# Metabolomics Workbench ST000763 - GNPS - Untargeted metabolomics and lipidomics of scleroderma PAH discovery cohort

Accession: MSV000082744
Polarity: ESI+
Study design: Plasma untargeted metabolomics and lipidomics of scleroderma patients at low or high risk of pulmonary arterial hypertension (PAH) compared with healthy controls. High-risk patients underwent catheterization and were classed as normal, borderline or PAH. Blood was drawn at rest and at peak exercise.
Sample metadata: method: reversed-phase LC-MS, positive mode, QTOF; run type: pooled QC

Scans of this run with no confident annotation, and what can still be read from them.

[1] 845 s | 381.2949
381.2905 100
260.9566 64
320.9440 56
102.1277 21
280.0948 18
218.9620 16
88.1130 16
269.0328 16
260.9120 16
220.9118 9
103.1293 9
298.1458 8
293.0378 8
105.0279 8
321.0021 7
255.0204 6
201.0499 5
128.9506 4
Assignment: Fragments with one fitting formula: 102.1277 C6H16N+, 88.1130 C5H14N+.

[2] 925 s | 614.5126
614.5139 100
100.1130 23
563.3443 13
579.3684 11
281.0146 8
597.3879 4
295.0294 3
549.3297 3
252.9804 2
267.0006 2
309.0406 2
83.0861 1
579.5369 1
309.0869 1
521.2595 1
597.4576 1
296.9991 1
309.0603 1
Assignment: Fragments with one fitting formula: 100.1130 C6H14N+, 83.0861 C6H11+.

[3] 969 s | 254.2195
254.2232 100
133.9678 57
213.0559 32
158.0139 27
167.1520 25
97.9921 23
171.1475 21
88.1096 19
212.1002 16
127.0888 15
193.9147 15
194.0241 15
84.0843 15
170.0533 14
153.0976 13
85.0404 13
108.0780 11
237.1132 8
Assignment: No annotation.

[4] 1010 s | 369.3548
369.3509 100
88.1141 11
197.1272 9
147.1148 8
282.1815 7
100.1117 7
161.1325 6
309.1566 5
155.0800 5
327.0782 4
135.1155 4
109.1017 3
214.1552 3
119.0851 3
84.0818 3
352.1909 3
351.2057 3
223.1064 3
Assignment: Fragments with one fitting formula: 161.1325 C12H17+, 119.0851 C9H11+, 109.1017 C8H13+, 100.1117 C6H14N+.
